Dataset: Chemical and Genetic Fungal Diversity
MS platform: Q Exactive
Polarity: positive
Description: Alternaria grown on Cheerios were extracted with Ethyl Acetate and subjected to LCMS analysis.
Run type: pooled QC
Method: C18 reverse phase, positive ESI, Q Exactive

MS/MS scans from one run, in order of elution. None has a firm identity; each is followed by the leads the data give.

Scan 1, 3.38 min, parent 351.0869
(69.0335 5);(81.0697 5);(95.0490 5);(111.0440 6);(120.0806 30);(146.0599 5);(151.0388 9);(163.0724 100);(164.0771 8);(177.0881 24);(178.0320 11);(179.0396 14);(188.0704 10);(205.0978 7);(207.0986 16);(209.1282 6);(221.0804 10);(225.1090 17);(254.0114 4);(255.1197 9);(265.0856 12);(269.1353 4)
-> Mass differences fit C3H2O3 to 265.0856. Low-mass fragments fit 120.0806 C8H10N+. Possible markers: 120.0806 (phenylalanine immonium).

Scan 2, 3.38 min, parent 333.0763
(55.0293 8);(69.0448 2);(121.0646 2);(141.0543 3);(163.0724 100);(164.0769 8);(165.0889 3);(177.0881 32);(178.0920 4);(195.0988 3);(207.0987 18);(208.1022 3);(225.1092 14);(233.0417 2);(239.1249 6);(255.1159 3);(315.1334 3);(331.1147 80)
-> Ion formula probably C20H13O5+. A better scan would help confirm this. Much of the strong signal is not assigned to this ion.

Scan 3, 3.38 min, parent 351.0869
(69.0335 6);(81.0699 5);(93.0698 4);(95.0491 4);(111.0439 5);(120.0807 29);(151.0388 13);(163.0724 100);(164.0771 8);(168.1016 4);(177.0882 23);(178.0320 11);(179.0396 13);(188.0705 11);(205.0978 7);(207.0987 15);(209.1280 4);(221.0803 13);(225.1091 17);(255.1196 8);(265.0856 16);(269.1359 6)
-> Mass differences fit C3H2O3 to 265.0856. Low-mass fragments fit 120.0807 C8H10N+. Possible markers: 120.0807 (phenylalanine immonium).

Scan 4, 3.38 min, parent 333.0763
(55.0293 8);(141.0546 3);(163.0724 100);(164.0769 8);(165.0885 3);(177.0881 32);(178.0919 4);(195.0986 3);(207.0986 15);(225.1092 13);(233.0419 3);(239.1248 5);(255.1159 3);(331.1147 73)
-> Ion formula probably C20H13O5+. A better scan would help confirm this. Much of the strong signal is not assigned to this ion.

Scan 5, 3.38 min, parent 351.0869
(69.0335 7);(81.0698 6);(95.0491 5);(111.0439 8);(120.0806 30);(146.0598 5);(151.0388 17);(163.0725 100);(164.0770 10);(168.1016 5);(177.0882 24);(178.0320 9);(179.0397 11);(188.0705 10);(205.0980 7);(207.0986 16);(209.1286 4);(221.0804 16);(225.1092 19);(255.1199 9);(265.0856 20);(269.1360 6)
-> Mass differences fit C3H2O3 to 265.0856. Low-mass fragments fit 120.0806 C8H10N+, 81.0698 C6H9+. Possible markers: 120.0806 (phenylalanine immonium).

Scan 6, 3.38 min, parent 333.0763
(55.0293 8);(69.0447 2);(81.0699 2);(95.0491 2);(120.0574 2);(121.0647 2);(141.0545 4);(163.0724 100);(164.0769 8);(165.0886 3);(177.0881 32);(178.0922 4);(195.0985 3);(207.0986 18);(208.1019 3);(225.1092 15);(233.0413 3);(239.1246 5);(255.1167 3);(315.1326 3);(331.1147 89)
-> Ion formula probably C20H13O5+. A better scan would help confirm this. Much of the strong signal is not assigned to this ion.

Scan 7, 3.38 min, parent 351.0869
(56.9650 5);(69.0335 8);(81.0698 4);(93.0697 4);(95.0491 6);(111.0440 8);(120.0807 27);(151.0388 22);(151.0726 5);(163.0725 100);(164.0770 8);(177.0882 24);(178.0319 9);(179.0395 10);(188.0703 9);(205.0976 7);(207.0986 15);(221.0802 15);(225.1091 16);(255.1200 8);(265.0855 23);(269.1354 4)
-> Mass differences fit C3H2O3 to 265.0855. Low-mass fragments fit 120.0807 C8H10N+. Possible markers: 120.0807 (phenylalanine immonium).

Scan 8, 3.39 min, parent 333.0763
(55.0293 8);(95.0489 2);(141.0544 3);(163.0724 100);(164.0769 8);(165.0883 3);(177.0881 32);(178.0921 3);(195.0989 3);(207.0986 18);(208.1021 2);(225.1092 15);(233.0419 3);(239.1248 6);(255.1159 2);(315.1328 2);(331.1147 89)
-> Ion formula probably C20H13O5+. A better scan would help confirm this. Much of the strong signal is not assigned to this ion.

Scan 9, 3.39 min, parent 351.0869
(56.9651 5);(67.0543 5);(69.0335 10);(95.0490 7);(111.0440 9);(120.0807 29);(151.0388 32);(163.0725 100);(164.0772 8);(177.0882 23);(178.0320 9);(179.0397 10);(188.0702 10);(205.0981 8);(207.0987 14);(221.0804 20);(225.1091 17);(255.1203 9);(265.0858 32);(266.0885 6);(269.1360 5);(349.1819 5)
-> Mass differences fit C3H2O3 to 265.0858. Low-mass fragments fit 120.0807 C8H10N+, 67.0543 C5H7+. Possible markers: 120.0807 (phenylalanine immonium).

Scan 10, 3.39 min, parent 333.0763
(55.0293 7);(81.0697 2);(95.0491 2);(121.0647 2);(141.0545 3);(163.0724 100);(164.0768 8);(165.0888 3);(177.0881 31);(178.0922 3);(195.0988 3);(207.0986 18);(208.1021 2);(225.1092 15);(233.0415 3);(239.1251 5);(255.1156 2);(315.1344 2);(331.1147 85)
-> Ion formula probably C20H13O5+. A better scan would help confirm this. Much of the strong signal is not assigned to this ion.

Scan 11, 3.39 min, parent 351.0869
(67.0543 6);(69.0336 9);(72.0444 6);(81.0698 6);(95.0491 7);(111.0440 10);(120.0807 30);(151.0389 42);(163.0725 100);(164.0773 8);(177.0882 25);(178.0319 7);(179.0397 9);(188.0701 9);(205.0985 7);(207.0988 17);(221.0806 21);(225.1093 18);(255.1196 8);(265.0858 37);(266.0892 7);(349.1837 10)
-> Mass differences fit C3H2O3 to 265.0858. Low-mass fragments fit 120.0807 C8H10N+, 81.0698 C6H9+, 72.0444 C3H6NO+, 69.0336 C4H5O+, 67.0543 C5H7+. Possible markers: 120.0807 (phenylalanine immonium).

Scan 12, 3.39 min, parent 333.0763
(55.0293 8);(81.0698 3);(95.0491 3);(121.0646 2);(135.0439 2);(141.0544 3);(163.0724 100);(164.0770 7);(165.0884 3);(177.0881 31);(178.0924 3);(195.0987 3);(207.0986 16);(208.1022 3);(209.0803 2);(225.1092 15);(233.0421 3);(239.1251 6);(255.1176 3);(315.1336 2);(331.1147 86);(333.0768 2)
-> Ion formula probably C20H13O5+. A better scan would help confirm this. Much of the strong signal is not assigned to this ion.

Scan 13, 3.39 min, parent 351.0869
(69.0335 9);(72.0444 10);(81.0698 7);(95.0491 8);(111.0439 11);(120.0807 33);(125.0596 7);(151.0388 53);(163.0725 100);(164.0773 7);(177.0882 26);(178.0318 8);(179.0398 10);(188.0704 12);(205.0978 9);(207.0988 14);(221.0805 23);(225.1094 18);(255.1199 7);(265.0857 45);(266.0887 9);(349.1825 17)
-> Mass differences fit C3H2O3 to 265.0857. Low-mass fragments fit 120.0807 C8H10N+, 81.0698 C6H9+, 72.0444 C3H6NO+. Possible markers: 120.0807 (phenylalanine immonium).

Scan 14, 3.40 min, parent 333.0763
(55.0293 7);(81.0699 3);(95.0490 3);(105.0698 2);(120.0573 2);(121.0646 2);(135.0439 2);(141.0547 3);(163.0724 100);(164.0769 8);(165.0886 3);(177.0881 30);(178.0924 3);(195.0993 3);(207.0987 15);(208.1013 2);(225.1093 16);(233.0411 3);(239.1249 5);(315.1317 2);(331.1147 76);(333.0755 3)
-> Ion formula probably C20H13O5+. A better scan would help confirm this. Much of the strong signal is not assigned to this ion.

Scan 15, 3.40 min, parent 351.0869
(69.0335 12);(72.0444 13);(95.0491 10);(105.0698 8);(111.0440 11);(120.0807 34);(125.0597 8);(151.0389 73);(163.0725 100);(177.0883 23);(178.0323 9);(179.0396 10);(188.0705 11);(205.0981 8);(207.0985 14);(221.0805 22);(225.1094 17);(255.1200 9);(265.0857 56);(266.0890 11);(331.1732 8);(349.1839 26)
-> Mass differences fit C3H2O3 to 265.0857. Low-mass fragments fit 120.0807 C8H10N+, 105.0698 C8H9+, 72.0444 C3H6NO+. Possible markers: 120.0807 (phenylalanine immonium).

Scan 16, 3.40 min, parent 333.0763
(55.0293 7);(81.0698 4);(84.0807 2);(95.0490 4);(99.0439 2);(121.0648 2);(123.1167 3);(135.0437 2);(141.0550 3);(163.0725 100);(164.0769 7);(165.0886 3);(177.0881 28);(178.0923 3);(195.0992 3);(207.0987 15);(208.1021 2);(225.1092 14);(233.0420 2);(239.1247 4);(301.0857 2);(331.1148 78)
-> Ion formula probably C20H13O5+. A better scan would help confirm this. Much of the strong signal is not assigned to this ion.

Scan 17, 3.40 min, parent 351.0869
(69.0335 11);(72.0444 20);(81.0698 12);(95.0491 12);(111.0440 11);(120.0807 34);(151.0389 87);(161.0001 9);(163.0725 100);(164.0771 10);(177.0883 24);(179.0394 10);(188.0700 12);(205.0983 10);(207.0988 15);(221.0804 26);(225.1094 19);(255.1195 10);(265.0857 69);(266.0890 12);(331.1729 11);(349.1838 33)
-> Mass differences fit C3H2O3 to 265.0857. Low-mass fragments fit 120.0807 C8H10N+, 81.0698 C6H9+, 72.0444 C3H6NO+. Possible markers: 120.0807 (phenylalanine immonium).

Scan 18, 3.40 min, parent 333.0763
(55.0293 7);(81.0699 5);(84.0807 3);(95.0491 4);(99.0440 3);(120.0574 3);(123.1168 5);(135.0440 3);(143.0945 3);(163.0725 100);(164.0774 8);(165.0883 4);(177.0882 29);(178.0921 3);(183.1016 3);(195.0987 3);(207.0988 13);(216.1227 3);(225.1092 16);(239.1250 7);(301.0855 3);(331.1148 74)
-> Ion formula probably C20H13O5+. A better scan would help confirm this. Much of the strong signal is not assigned to this ion.

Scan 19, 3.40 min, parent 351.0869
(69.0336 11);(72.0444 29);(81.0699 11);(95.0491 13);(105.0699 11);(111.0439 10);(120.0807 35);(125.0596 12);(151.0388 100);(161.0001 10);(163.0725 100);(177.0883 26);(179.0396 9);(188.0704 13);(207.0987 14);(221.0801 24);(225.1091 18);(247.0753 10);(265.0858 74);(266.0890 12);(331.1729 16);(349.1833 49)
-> Mass differences fit C3H2O3 to 265.0858. Low-mass fragments fit 120.0807 C8H10N+, 105.0699 C8H9+, 81.0699 C6H9+, 72.0444 C3H6NO+. Possible markers: 120.0807 (phenylalanine immonium).

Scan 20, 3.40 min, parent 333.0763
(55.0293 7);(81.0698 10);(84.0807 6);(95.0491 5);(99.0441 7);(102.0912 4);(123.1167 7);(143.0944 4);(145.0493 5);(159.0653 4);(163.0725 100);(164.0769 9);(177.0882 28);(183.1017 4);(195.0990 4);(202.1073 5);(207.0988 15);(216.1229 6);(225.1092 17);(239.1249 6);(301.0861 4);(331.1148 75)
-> Ion formula probably C20H13O5+. A better scan would help confirm this. Much of the strong signal is not assigned to this ion.

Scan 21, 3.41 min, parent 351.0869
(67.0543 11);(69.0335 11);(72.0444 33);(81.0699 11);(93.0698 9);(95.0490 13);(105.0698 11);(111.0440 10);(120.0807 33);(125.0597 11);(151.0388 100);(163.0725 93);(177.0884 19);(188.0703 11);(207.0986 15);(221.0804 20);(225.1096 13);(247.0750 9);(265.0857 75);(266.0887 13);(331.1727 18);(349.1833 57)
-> Mass differences fit C3H2O3 to 265.0857. Low-mass fragments fit 125.0597 C7H9O2+, 120.0807 C8H10N+, 105.0698 C8H9+, 93.0698 C7H9+, 81.0699 C6H9+, 72.0444 C3H6NO+, 67.0543 C5H7+. Possible markers: 120.0807 (phenylalanine immonium).

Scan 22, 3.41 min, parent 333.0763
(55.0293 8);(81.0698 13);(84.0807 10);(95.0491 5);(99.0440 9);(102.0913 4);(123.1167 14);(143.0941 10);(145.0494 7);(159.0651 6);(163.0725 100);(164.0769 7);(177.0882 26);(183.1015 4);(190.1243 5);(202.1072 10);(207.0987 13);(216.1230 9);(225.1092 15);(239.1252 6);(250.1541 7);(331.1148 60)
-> Low-mass fragments fit 123.1167 C9H15+, 84.0807 C5H10N+, 81.0698 C6H9+, 55.0293 C2H3N2+.
